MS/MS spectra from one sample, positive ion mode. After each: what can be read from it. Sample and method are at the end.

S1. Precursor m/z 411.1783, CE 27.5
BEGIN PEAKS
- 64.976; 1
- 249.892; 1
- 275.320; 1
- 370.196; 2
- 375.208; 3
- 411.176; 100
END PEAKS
Tentative composition C22H28NaO6+.

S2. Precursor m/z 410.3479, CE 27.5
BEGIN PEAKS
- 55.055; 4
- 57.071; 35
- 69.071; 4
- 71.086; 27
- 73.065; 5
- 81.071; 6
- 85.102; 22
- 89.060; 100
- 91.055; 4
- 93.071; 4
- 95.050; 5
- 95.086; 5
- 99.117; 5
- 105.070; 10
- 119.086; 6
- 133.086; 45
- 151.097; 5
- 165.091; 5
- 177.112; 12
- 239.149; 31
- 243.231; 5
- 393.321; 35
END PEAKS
Tentatively 2-[2-[2-[2-(2-undecoxyethoxy)ethoxy]ethoxy]ethoxy]ethanol, CCCCCCCCCCCOCCOCCOCCOCCOCCO or a related isomer (C21H44O6, [M+NH4]+).
Chance of each structure for C21H44O6 [M+NH4]+: 2-[2-[2-[2-(2-undecoxyethoxy)ethoxy]ethoxy]ethoxy]ethanol, CCCCCCCCCCCOCCOCCOCCOCCOCCO 55%; CC(C)CCCCCCCCOCCOCCOCCOCCOCCO 6%; CCCCCCCC(C)CCOCCOCCOCCOCCOCCO 5%; CCC(C)CCCCCCCOCCOCCOCCOCCOCCO 5%; something else 29%
Peak formulas, by exact mass: m/z 55.055 C4H7+; m/z 57.071 C4H9+; m/z 69.071 C5H9+; m/z 71.086 C5H11+; m/z 73.065 C4H9O+; m/z 81.071 C6H9+; m/z 85.102 C6H13+; m/z 91.055 C7H7+; m/z 93.071 C7H9+; m/z 95.050 C6H7O+; m/z 95.086 C7H11+; m/z 99.117 C7H15+; m/z 105.070 C8H9+; m/z 119.086 C9H11+; m/z 151.097 C6H15O4+; m/z 165.091 C10H13O2+; m/z 239.149 C10H23O6+ (loss of C11H25N); m/z 393.321 C21H45O6+ (loss of NH3)

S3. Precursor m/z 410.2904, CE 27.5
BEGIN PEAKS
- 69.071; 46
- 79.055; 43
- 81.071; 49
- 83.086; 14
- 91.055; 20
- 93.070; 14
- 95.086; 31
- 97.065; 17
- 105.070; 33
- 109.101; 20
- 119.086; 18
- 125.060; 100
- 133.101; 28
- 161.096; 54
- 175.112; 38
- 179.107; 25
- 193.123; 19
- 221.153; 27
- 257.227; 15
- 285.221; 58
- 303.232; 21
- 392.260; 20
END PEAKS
Likely formula C23H36O5 ([M+NH4]+, ion C23H40NO5+).
Peak formulas, by exact mass: m/z 69.071 C5H9+; m/z 79.055 C6H7+; m/z 81.071 C6H9+; m/z 83.086 C6H11+; m/z 91.055 C7H7+; m/z 93.070 C7H9+; m/z 95.086 C7H11+; m/z 97.065 C6H9O+; m/z 105.070 C8H9+; m/z 109.101 C8H13+; m/z 119.086 C9H11+; m/z 125.060 C7H9O2+; m/z 133.101 C10H13+; m/z 161.096 C11H13O+; m/z 175.112 C12H15O+; m/z 179.107 C11H15O2+; m/z 193.123 C12H17O2+; m/z 221.153 C14H21O2+ (loss of C9H19NO3); m/z 257.227 C19H29+ (loss of C4H11NO5); m/z 285.221 C20H29O+ (loss of C3H11NO4); m/z 303.232 C20H31O2+ (loss of C3H9NO3)

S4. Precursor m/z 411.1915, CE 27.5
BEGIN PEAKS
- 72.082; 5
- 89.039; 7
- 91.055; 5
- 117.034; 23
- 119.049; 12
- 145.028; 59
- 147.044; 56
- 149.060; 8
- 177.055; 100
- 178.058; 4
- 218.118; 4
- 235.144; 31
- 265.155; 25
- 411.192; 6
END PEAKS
[M+H]+ of C23H26N2O5, probably COc1cc(C=CC(=O)NCCCCNC(=O)C=Cc2ccc(O)cc2)ccc1O.
Chance of each structure for C23H26N2O5 [M+H]+: COc1cc(C=CC(=O)NCCCCNC(=O)C=Cc2ccc(O)cc2)ccc1O 73%; Coumaroyl feruloylputrescine, COc1cc(C=CC(=O)N(CCCCN)C(=O)C=Cc2ccc(O)cc2)ccc1O 4%; something else 23%
Peak formulas, by exact mass: m/z 72.082 C4H10N+; m/z 89.039 C7H5+; m/z 91.055 C7H7+ benzyl/tropylium; m/z 117.034 C8H5O+; m/z 119.049 C8H7O+ from *C=Cc1ccc(O)cc1; m/z 145.028 C9H5O2+; m/z 147.044 C9H7O2+ coumaroyl acylium; m/z 149.060 C9H9O2+; m/z 177.055 C10H9O3+ feruloyl acylium; m/z 218.118 C13H16NO2+ from *CCCCNC(=O)C=Cc1ccc(O)cc1; m/z 235.144 C13H19N2O2+ from *NCCCCNC(=O)C=Cc1ccc(O)cc1; m/z 265.155 C14H21N2O3+ (loss of C9H6O2); m/z 411.192 C23H27N2O5+ (precursor)

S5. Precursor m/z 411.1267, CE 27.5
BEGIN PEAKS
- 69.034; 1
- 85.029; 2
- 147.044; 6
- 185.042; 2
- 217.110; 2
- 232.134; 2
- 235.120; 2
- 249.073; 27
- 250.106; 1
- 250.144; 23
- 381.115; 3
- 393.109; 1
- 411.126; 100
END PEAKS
Likely formula C17H24O10 ([M+Na]+, ion C17H24NaO10+).
Chance of each structure for C17H24O10 [M+Na]+: Verbenalin, COC(=O)C1=COC(OC2OC(CO)C(O)C(O)C2O)C2C(C)CC(=O)C12 10%; Geniposide, COC(=O)C1=COC(OC2OC(CO)C(O)C(O)C2O)C2C(CO)=CCC12 6%; something else 84%
Peak formulas, by exact mass: m/z 69.034 C4H5O+; m/z 85.029 C4H5O2+; m/z 147.044 C9H7O2+; m/z 185.042 C6H10NaO5+; m/z 249.073 C11H14NaO5+ (loss of C6H10O5); m/z 411.126 C17H24NaO10+ (precursor)

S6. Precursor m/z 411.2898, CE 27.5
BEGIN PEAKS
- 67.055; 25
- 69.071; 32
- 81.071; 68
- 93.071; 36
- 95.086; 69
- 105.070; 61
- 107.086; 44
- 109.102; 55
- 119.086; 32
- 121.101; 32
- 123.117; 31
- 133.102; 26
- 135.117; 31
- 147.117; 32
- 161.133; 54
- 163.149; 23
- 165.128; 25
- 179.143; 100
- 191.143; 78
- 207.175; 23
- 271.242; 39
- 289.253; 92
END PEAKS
Formula candidates: C27H39O3+, score 0.81. If C27H39O3+: fragment formulas: 289.253 C20H33O+, 271.242 C20H31+, 207.175 C14H23O+, 191.143 C13H19O+, 179.143 C12H19O+, 165.128 C11H17O+, 163.149 C12H19+, 161.133 C12H17+, 147.117 C11H15+, 135.117 C10H15+, 133.102 C10H13+, 123.117 C9H15+, 121.101 C9H13+, 119.086 C9H11+, 109.102 C8H13+, 107.086 C8H11+, 105.070 C8H9+, 95.086 C7H11+, 93.071 C7H9+, 81.071 C6H9+, 69.071 C5H9+, 67.055 C5H7+.

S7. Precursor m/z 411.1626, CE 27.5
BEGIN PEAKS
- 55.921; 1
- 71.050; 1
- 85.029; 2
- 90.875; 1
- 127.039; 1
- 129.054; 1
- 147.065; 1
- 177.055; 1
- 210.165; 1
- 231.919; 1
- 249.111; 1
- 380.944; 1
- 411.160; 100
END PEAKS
Precursor loses C6H10O5 to 249.111. Small ions: 147.065 C6H11O4+, 129.054 C6H9O3+, 127.039 C6H7O3+, 85.029 C4H5O2+.

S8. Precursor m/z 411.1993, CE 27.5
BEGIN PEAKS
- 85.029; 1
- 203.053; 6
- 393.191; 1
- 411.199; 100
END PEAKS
Likely formula C19H32O8 ([M+Na]+, ion C19H32NaO8+).
Chance of each structure for C19H32O8 [M+Na]+: Dihydroroseoside, CC(C=CC1(O)C(C)CC(=O)CC1(C)C)OC1OC(CO)C(O)C(O)C1O 28%; CC1=C(C)C(C)(C=CC(C)OC2OC(CO)C(O)C(O)C2O)CC(O)C1O 5%; Rehmaionoside C, CC(=O)C=CC1(O)C(C)(C)CCCC1(C)OC1OC(CO)C(O)C(O)C1O 5%; something else 62%
Peak formulas, by exact mass: m/z 85.029 C4H5O2+; m/z 203.053 C6H12NaO6+; m/z 411.199 C19H32NaO8+ (precursor)

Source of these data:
Study organism: Sagittaria trifolia
MS platform: Q Exactive
Title: Reference metabolome of Sagittaria trifolia, several tissues, redundant spectra removed
